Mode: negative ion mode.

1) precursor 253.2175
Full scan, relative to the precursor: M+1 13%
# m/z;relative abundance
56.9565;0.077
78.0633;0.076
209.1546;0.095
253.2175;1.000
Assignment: Tentatively the lipid FA 16:1 (C16H30O2, [M-H]-). RT 6.1 min. CE 77.

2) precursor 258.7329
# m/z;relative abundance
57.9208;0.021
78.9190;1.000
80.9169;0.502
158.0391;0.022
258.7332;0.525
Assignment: Reads as inorganic or metal-containing ion. Estimated probability 0.65. RT 6.1 min. CE 77.

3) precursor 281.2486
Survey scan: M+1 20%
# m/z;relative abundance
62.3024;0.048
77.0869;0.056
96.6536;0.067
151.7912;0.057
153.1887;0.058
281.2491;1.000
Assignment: Ion formula C18H33O2-; adduct and structure open. A better scan would help confirm this. RT 6.0 min. CE 77.

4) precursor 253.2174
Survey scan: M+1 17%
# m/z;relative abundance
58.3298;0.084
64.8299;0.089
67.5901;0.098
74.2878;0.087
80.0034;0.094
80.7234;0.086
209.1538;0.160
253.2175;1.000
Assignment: Ion formula C16H29O2-; adduct and structure open. A better scan would help confirm this. RT 6.0 min. CE 77.

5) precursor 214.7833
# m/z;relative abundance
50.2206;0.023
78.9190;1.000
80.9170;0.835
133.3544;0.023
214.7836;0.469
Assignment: Reads as inorganic or metal-containing ion. A better scan would help confirm this. Estimated probability 0.78. RT 6.1 min. CE 77.

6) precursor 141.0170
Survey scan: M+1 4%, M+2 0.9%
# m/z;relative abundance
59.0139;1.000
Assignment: Best ion formula, uncertain: C4H6NaO4-. This ion alone may not settle the call. Estimated probability 0.87. RT 6.0 min. CE 77.
Peak assignments: m/z 59.0139 C2H3O2- (loss of C2H3NaO2)

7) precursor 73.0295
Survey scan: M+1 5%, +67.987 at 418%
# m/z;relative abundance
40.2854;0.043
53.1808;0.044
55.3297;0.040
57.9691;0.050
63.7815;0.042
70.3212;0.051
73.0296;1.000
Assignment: Ion formula C3H5O2-; adduct and structure open. A better scan would help confirm this. RT 6.1 min. CE 77.

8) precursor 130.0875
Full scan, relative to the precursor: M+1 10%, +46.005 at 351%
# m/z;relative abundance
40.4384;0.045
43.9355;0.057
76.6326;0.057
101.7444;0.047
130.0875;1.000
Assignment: Ion formula C6H12NO2-; adduct and structure open. A better scan would help confirm this. RT 6.0 min. CE 77.

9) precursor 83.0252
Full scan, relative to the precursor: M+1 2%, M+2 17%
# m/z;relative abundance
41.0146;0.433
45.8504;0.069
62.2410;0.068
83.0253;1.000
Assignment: C3H3N2O-; most likely C3H4N2O as [M-H]-. No structure assigned. A better scan would help confirm this. Estimated probability 0.73. RT 6.1 min. CE 77.
Candidates for C3H4N2O [M-H]-, with the chance of each: 1,3-Dihydroimidazol-2-one, O=c1[nH]cc[nH]1 (26%); Cyanoacetamide, N#CCC(N)=O (4%); other (70%)

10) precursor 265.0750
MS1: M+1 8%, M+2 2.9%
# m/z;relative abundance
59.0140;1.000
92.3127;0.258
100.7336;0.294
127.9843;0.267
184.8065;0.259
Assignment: Best ion formula, uncertain: C10H17O6S-. Some main peaks are unassigned, so the spectrum may be mixed. RT 6.0 min. CE 77.

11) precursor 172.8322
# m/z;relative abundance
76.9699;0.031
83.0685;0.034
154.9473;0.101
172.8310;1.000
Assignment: Reads as inorganic or metal-containing ion. Estimated probability 0.80. RT 6.1 min. CE 77.

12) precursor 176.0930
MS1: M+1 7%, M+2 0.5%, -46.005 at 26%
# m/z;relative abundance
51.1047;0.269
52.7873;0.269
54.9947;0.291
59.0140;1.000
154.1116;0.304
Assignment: Ion formula C7H14NO4-; adduct and structure open. Some main peaks are unassigned, so the spectrum may be mixed. RT 6.0 min. CE 77.

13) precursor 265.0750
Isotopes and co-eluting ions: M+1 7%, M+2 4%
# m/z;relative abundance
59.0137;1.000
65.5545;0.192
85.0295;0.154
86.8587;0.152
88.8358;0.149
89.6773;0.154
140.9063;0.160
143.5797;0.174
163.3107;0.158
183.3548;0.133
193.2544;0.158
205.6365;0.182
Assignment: Best ion formula, uncertain: C10H17O6S-. Some main peaks are unassigned, so the spectrum may be mixed. RT 6.1 min. CE 77.

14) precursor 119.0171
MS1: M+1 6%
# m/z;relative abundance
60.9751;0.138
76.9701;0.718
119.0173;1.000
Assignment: Best ion formula, uncertain: C4H7O2S-. Likely class: Sulfonyls. Estimated probability 0.51. RT 6.0 min. CE 77.
Peak assignments: m/z 60.9751 CHOS- (loss of C3H6O); m/z 76.9701 CHO2S- (loss of C3H6); m/z 119.0173 C4H7O2S- precursor

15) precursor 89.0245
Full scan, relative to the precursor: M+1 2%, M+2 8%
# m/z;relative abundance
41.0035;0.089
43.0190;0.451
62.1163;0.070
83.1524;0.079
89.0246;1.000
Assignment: Ion formula C3H5O3-; adduct and structure open. Estimated probability 1.00. RT 6.0 min. CE 77.
Peak assignments: m/z 41.0035 C2HO- (loss of CH4O2); m/z 43.0190 C2H3O- (loss of CH2O2); m/z 89.0246 C3H5O3- precursor

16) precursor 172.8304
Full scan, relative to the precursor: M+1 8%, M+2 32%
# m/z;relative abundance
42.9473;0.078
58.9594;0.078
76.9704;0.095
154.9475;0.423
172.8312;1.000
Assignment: Reads as inorganic or metal-containing ion. Estimated probability 0.80. RT 6.1 min. CE 77.

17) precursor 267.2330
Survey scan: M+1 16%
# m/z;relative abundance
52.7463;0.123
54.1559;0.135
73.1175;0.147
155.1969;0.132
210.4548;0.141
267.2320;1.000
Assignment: Best ion formula, uncertain: C17H31O2-. A better scan would help confirm this. RT 6.0 min. CE 77.

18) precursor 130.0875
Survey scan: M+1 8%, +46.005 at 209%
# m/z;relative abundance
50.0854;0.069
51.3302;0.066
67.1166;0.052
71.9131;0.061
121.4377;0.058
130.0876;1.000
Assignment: Best ion formula, uncertain: C6H12NO2-. A better scan would help confirm this. RT 6.1 min. CE 77.

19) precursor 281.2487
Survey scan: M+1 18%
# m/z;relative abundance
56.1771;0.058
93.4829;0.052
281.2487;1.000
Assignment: Ion formula C18H33O2-; adduct and structure open. A better scan would help confirm this. RT 6.1 min. CE 77.

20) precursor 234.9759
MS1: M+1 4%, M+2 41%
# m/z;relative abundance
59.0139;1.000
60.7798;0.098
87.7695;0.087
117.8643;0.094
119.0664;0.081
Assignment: Reads as inorganic or metal-containing ion. A better scan would help confirm this. Estimated probability 0.78. RT 6.1 min. CE 77.

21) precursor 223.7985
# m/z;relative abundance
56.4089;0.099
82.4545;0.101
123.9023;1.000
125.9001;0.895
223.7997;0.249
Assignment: Reads as inorganic or metal-containing ion. A better scan would help confirm this. Estimated probability 0.78. RT 6.0 min. CE 77.

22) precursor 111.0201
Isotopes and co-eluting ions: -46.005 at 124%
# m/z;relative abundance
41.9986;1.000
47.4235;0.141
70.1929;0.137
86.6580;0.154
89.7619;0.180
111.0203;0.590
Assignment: Ion formula C4H3N2O2-; adduct and structure open. A better scan would help confirm this. Estimated probability 0.98. RT 6.0 min. CE 77.
Peak assignments: m/z 41.9986 CNO- (loss of C3H3NO); m/z 111.0203 C4H3N2O2- precursor

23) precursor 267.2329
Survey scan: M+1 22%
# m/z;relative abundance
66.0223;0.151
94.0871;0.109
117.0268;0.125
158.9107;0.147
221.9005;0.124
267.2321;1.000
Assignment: Best ion formula, uncertain: C17H31O2-. RT 6.0 min. CE 77.

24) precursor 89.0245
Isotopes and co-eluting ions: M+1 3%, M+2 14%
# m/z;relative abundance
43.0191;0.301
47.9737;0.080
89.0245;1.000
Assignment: Ion formula C3H5O3-; adduct and structure open. A better scan would help confirm this. Estimated probability 0.98. RT 6.1 min. CE 77.
Peak assignments: m/z 43.0191 C2H3O- (loss of CH2O2); m/z 89.0245 C3H5O3- precursor

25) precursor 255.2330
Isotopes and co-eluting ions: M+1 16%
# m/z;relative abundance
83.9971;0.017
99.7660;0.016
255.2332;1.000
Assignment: Best ion formula, uncertain: C16H31O2-. A better scan would help confirm this. RT 6.0 min. CE 77.

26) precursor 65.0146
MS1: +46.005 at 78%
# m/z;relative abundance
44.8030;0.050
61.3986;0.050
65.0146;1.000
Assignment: Ion formula C3HN2-; adduct and structure open. A better scan would help confirm this. RT 6.0 min. CE 77.

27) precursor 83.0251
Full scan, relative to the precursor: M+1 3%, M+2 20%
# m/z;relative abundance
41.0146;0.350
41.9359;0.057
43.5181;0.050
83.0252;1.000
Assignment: C3H3N2O-; most likely C3H4N2O as [M-H]-. No structure assigned. A better scan would help confirm this. Estimated probability 0.73. RT 6.0 min. CE 77.
Candidates for C3H4N2O [M-H]-, with the chance of each: 1,3-Dihydroimidazol-2-one, O=c1[nH]cc[nH]1 (26%); Cyanoacetamide, N#CCC(N)=O (3%); other (71%)

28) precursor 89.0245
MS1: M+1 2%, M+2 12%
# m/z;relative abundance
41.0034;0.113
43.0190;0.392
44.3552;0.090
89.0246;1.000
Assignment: Ion formula C3H5O3-; adduct and structure open. Estimated probability 1.00. RT 6.0 min. CE 77.
Peak assignments: m/z 41.0034 C2HO- (loss of CH4O2); m/z 43.0190 C2H3O- (loss of CH2O2); m/z 89.0246 C3H5O3- precursor

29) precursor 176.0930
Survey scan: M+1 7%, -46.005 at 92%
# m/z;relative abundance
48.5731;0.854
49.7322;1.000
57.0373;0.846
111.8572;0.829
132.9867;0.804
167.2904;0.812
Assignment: Best ion formula, uncertain: C7H14NO4-. Some main peaks are unassigned, so the spectrum may be mixed. RT 6.1 min. CE 77.

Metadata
Organism: Escherichia coli
Mass spectrometer: Thermo Orbitrap Exploris 240
Strain: clinical isolate
Dose: 4x MIC
Time: 2 h
Material: bacterial cell pellet
Study: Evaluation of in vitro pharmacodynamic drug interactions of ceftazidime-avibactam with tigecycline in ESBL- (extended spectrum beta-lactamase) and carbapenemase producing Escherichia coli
